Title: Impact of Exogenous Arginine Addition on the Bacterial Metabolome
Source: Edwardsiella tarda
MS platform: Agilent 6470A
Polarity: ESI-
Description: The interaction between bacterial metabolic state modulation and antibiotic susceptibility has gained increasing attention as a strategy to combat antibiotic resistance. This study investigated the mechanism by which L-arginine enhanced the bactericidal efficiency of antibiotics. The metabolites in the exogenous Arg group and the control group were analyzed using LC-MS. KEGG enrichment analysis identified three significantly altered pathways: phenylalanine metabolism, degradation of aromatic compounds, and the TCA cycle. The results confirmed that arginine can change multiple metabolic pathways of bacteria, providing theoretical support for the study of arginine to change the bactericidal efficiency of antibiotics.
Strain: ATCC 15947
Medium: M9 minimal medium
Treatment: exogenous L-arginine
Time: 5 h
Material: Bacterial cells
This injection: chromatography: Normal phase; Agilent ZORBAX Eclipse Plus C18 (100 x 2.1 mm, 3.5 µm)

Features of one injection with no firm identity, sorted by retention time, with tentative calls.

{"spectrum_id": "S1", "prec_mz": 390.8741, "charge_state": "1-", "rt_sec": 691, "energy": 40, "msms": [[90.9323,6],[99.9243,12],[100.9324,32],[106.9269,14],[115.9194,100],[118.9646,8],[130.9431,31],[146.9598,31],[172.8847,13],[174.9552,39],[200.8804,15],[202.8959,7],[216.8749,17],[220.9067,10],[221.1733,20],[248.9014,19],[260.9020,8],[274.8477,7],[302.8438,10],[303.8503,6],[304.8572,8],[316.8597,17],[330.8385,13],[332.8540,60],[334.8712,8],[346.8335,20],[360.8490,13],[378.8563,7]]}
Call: Likely inorganic or metal-containing ion. The spectrum may be mixed.

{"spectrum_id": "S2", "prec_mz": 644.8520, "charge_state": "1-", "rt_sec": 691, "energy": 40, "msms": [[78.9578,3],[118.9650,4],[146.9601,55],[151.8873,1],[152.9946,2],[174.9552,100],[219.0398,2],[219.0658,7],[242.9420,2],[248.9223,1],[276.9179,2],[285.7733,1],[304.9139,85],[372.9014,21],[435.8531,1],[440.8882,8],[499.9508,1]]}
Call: Likely inorganic or metal-containing ion.

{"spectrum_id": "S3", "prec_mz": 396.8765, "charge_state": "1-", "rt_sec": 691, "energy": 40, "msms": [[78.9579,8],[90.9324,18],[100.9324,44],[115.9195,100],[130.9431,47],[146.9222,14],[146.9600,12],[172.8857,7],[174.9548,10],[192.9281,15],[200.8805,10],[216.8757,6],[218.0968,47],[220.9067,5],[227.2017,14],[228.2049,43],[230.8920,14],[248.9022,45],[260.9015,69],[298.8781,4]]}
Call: Likely inorganic or metal-containing ion.

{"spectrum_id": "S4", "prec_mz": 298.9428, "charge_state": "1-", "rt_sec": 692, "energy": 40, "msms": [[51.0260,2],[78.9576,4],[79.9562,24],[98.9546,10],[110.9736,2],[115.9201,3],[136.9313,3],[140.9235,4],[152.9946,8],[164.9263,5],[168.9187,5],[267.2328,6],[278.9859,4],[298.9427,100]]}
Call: Likely inorganic or metal-containing ion.

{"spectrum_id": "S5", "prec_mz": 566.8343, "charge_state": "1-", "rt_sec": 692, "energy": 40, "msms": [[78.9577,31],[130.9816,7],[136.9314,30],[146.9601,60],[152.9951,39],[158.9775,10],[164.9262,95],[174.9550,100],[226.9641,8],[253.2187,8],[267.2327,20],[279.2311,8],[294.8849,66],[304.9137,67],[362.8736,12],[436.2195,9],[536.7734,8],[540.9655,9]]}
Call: Likely inorganic or metal-containing ion.

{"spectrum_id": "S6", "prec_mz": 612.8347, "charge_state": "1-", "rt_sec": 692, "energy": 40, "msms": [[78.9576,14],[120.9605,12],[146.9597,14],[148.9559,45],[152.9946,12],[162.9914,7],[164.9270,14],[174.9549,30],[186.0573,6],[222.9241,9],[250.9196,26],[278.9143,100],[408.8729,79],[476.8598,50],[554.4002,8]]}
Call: Likely inorganic or metal-containing ion.

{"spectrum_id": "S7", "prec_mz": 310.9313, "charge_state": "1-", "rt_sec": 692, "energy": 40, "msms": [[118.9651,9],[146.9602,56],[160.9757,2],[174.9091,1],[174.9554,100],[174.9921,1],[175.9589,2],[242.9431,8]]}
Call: Likely inorganic or metal-containing ion.

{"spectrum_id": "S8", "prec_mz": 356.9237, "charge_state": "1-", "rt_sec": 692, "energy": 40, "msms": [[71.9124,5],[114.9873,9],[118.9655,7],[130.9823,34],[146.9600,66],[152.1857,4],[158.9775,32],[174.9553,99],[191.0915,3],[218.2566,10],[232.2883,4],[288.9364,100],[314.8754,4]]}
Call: Likely inorganic or metal-containing ion.

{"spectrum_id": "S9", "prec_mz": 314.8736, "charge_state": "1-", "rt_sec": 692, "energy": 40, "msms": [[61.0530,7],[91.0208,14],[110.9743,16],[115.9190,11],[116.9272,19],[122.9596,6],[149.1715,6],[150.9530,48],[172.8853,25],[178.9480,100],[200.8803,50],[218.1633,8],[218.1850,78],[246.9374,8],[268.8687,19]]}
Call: Likely inorganic or metal-containing ion. The spectrum may be mixed.

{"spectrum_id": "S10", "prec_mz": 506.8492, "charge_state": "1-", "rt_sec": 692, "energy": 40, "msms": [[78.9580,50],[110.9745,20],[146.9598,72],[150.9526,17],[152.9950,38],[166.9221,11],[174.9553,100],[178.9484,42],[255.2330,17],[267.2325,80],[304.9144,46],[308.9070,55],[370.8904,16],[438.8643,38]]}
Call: Likely inorganic or metal-containing ion.

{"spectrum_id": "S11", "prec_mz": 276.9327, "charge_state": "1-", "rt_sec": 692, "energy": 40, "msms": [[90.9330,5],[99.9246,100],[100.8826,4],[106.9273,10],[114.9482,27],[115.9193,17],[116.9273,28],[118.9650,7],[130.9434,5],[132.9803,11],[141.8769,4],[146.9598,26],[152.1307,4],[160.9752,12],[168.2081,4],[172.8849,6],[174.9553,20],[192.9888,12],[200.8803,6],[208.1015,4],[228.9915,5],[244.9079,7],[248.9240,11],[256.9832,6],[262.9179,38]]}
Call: Likely inorganic or metal-containing ion. The spectrum may be mixed.

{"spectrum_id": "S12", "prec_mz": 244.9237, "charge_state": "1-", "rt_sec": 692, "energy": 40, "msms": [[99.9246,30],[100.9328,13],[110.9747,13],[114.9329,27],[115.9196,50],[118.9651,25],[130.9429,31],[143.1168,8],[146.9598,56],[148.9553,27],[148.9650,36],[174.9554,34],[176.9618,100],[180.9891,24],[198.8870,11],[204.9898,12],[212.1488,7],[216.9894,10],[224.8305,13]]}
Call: Likely inorganic or metal-containing ion. The spectrum may be mixed.

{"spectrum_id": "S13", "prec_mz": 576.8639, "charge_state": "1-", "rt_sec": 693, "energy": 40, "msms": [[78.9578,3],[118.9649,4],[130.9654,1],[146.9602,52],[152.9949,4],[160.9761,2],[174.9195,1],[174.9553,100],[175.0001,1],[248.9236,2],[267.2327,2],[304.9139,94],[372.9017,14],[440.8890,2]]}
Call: Likely inorganic or metal-containing ion.

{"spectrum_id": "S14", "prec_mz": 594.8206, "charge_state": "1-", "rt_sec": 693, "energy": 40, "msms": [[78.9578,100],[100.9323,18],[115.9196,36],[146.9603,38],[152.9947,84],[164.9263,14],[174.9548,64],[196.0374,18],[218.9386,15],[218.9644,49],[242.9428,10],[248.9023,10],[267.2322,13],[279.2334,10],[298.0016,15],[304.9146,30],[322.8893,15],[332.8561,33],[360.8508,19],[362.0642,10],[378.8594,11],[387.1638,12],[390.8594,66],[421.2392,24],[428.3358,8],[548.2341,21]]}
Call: Likely inorganic or metal-containing ion.

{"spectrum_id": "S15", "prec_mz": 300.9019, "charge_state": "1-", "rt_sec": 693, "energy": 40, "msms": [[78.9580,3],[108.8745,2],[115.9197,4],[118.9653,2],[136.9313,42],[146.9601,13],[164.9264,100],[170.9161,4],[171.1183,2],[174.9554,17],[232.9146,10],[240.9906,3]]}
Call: Likely inorganic or metal-containing ion.
